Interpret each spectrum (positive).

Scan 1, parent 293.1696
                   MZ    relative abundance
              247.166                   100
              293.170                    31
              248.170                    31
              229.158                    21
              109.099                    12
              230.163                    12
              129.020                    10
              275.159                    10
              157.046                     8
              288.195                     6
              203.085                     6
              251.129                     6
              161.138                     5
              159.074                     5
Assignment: Candidate ion formulas, none certain: C12H25N2O6+ (58% of fragment height). Top candidate: [M+H]+ of C12H24N2O6. If C12H25N2O6+: peaks explained: 275.159 C12H23N2O5+, 247.166 C11H23N2O4+, 157.046 C2H9N2O6+. Mass differences fit CH2O2 to 247.166. tR 231 s.

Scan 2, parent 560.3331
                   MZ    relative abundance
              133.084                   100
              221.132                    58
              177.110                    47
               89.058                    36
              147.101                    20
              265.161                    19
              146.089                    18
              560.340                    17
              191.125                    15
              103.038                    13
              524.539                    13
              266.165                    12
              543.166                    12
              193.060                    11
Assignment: Ion formula probably C24H50NO13+. A better scan would help confirm this. tR 213 s.
Assigned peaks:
  89.058 = C4H9O2+
  103.038 = C4H7O3+
  133.084 = C6H13O3+
  147.101 = C7H15O3+
  221.132 = C17H17+
  265.161 = C19H21O+

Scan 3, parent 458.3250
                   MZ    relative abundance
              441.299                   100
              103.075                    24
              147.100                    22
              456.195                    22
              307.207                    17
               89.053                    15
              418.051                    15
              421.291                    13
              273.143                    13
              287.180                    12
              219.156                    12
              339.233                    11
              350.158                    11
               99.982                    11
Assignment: Ion formula probably C28H44NO4+. tR 216 s.
Assigned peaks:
  103.075 = C5H11O2+
  147.100 = C7H15O3+
  219.156 = C11H23O4+
  339.233 = C23H31O2+ (loss of C5H13NO2)
  441.299 = C28H41O4+ (loss of NH3)

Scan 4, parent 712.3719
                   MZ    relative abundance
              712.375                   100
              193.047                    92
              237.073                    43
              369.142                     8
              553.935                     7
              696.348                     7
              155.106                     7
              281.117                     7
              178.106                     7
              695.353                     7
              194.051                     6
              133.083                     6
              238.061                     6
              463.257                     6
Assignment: C32H58NO16+; most likely C32H54O16 as [M+NH4]+. No structure assigned. A better scan would help confirm this. tR 221 s.
Assigned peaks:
  155.106 = C9H15O2+
  178.106 = C7H16NO4+
  193.047 = C10H9O4+
  237.073 = C12H13O5+
  281.117 = C18H17O3+
  463.257 = C22H39O10+
  695.353 = C32H55O16+ (loss of NH3)
  696.348 = C31H54NO16+ (loss of CH4)
  712.375 = C32H58NO16+ (precursor)

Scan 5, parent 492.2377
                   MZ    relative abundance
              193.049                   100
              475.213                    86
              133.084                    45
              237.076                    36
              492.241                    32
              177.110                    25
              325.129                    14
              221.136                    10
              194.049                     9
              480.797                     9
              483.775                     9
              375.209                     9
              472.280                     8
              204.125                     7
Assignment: C22H38NO11+; most likely C22H34O11 as [M+NH4]+. No structure assigned. Class: Benzene and substituted derivatives. A better scan would help confirm this. tR 205 s.
Assigned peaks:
  133.084 = C6H13O3+
  177.110 = C8H17O4+
  193.049 = C10H9O4+
  204.125 = C9H18NO4+
  221.136 = C10H21O5+
  237.076 = C12H13O5+
  475.213 = C22H35O11+ (loss of NH3)
  492.241 = C22H38NO11+ (precursor)

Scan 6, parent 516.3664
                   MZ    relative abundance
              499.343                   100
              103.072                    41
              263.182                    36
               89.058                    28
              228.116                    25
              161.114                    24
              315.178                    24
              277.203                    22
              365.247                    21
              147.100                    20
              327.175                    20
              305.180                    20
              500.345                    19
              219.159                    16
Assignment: Candidate ion formulas, none certain: C26H50N3O7+ (96% of fragment height). Mass differences fit NH3 to 499.343. Small ions: 89.058 C4H9O2+. tR 232 s.

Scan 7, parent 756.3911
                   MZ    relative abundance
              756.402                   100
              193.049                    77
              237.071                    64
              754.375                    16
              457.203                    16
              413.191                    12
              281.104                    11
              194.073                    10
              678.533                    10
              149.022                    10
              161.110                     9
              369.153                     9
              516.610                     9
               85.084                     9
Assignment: Ion formula probably C34H62NO17+. A better scan would help confirm this. tR 224 s.
Assigned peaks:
  149.022 = C8H5O3+
  193.049 = C10H9O4+
  369.153 = C18H25O8+
  756.402 = C34H62NO17+ (precursor)

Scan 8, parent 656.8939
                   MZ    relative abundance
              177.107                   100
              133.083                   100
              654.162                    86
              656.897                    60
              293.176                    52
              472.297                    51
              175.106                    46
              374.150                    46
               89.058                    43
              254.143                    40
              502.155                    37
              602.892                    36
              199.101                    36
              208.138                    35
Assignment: Small ions: 89.058 C4H9O2+. tR 220 s.

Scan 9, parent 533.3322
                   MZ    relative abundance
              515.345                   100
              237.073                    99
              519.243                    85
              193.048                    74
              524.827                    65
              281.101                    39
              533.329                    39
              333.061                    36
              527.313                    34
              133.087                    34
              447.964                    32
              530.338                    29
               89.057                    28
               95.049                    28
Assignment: Ion formula probably C27H49O10+. The call may need more than this one scan. Some main peaks are unassigned, so the spectrum may be mixed. tR 209 s.

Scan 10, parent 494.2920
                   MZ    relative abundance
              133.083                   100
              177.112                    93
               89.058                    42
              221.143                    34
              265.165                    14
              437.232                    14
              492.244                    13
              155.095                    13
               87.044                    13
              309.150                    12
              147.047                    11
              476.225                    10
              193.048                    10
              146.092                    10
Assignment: Small ions: 89.058 C4H9O2+, 87.044 C4H7O2+. tR 206 s.

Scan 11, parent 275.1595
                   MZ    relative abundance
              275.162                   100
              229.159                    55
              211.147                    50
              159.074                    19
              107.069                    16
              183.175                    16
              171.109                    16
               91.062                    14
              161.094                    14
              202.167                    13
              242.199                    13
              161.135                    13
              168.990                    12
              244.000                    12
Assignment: Small ions: 107.069 C4H11O3+. tR 227 s.

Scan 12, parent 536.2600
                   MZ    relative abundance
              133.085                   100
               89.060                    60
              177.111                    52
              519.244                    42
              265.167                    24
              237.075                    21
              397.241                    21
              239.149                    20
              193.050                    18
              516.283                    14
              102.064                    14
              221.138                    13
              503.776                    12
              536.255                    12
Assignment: Small ions: 102.064 C3H8N3O+, 89.060 C4H9O2+. tR 210 s.

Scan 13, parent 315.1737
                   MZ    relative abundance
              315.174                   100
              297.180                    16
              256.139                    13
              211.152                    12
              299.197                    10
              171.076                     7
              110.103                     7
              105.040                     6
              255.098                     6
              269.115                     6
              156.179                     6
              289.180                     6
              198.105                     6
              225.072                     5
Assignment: Ion formula probably C14H28NaO6+. Another ion of the same compound would help confirm this. tR 233 s.

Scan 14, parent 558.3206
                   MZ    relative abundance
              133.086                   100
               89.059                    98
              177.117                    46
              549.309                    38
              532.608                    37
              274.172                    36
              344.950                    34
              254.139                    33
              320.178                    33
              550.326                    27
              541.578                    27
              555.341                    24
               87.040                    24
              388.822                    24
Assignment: Small ions: 89.059 C4H9O2+. tR 212 s.

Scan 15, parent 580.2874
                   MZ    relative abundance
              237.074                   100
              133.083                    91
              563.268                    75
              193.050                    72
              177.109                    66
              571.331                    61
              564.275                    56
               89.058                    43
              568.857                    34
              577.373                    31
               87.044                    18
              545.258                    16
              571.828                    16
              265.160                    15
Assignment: Small ions: 89.058 C4H9O2+, 87.044 C4H7O2+. tR 213 s.

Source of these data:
Organism: Homo sapiens
MS platform: maXis
Preparation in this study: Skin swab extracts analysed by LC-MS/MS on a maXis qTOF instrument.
Sample: material: skin swab extract
Data set: skin swabs
Keywords: skin swabs, lesions
